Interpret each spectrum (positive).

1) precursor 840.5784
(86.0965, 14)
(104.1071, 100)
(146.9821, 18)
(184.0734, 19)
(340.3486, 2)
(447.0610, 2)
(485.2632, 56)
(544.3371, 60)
Small ions: 104.1071 C5H14NO+, 86.0965 C5H12N+. Observed at 5.2 min.

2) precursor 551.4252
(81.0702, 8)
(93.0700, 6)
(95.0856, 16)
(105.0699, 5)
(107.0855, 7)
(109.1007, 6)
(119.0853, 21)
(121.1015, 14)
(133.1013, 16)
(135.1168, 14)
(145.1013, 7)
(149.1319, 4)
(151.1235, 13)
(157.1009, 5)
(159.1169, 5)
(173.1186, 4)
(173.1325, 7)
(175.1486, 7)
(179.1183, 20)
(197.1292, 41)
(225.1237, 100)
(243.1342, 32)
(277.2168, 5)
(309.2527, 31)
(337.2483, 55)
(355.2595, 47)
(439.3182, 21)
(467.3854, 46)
Small ions: 173.1325 C13H17+, 159.1169 C12H15+, 157.1009 C12H13+, 151.1235 C9H15N2+, 145.1013 C11H13+, 135.1168 C10H15+, 133.1013 C10H13+, 121.1015 C9H13+, 119.0853 C9H11+, 109.1007 C8H13+, 107.0855 C8H11+, 105.0699 C8H9+, 95.0856 C7H11+, 93.0700 C7H9+, 81.0702 C6H9+. Observed at 6.0 min.

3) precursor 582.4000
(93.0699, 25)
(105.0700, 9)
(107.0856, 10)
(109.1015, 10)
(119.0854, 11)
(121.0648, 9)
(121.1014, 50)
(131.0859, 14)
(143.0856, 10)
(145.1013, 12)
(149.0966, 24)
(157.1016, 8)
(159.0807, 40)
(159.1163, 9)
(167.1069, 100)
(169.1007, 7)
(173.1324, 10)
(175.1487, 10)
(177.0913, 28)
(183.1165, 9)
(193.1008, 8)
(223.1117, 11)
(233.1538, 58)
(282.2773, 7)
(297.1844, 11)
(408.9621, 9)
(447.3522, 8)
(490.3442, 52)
Small ions: 173.1324 C13H17+, 169.1007 C13H13+, 159.1163 C12H15+, 157.1016 C12H13+, 149.0966 C10H13O+, 145.1013 C11H13+, 143.0856 C11H11+, 131.0859 C10H11+, 121.1014 C9H13+, 119.0854 C9H11+, 109.1015 C8H13+, 107.0856 C8H11+, 105.0700 C8H9+, 93.0699 C7H9+. Observed at 6.0 min.

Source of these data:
Organism or sample type: Zea mays, Bacillus subtilis
MS platform: Q-Exactive
Preparation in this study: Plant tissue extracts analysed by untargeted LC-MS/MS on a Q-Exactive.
Material: seed
Time: time point T4
Study: Corn Time Laps II
